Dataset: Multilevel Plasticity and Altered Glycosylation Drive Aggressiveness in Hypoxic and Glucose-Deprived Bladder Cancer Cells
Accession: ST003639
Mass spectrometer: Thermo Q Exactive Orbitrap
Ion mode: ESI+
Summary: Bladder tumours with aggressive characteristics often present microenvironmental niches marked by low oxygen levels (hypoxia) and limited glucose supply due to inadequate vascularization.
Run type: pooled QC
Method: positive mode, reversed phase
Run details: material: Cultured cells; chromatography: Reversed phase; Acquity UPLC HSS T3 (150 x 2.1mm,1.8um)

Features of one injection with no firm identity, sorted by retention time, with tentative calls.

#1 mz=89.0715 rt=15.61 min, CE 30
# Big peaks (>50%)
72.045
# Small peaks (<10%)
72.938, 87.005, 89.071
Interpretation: Likely formula C3H8N2O ([M+H]+, ion C3H9N2O+). Estimated probability 0.79. The spectrum may be mixed.
Ranked candidates for C3H8N2O [M+H]+: 0.07 1,1-Dimethylurea, CN(C)C(N)=O; 0.07 beta-alaninamide, NCCC(N)=O; 0.86 none of these
Peak assignments: m/z 72.045 C3H6NO+ loss of NH3; m/z 89.071 precursor

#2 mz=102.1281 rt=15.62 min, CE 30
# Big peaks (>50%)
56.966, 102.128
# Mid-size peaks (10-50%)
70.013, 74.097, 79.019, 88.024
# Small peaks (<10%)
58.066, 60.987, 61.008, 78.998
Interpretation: Tentative composition C6H16N+. A better scan would help confirm this. Some main peaks are unassigned, so the spectrum may be mixed. The spectrum may be mixed.

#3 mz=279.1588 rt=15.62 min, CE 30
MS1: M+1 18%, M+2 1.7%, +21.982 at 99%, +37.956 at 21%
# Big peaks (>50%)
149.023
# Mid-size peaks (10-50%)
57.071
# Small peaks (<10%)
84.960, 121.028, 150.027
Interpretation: Tentatively Dibutyl phthalate, CCCCOC(=O)c1ccccc1C(=O)OCCCC or a related isomer (C16H22O4, [M+H]+). Likely class: Benzene and substituted derivatives. Estimated probability 0.68.
Ranked candidates for C16H22O4 [M+H]+: 0.68 Dibutyl phthalate, CCCCOC(=O)c1ccccc1C(=O)OCCCC; 0.09 Diisobutyl phthalate, CC(C)COC(=O)c1ccccc1C(=O)OCC(C)C; 0.23 none of these
Peak assignments: m/z 57.071 C4H9+; m/z 149.023 C8H5O3+ loss of C8H18O

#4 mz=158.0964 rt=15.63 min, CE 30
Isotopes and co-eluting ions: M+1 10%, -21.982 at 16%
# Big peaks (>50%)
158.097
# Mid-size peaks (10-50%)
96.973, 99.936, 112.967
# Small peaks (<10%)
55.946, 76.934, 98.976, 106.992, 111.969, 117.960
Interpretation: Tentative composition C11H12N+. Possibly formed in the source.

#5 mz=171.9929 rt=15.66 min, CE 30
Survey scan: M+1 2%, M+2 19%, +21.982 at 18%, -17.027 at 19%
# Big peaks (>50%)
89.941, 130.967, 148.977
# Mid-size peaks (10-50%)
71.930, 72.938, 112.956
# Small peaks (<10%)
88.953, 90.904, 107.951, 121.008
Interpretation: Reads as inorganic or metal-containing ion. Estimated probability 0.80.

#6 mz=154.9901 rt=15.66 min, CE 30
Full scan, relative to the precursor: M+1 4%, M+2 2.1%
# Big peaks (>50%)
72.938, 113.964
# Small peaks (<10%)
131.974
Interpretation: Reads as inorganic or metal-containing ion. Estimated probability 0.80.

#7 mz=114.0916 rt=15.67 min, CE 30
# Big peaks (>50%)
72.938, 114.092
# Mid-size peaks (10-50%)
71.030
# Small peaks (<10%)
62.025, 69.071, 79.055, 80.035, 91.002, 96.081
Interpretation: Composition C6H12NO+; not identified further. A better scan would help confirm this. Some main peaks are unassigned, so the spectrum may be mixed. The spectrum may be mixed.

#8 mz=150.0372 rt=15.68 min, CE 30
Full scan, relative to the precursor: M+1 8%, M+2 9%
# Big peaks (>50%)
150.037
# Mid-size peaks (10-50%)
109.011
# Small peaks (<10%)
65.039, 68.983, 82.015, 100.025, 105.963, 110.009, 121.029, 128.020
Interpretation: Likely magnesium adduct ion: MgC4H9NO2Na+. Estimated probability 0.65.
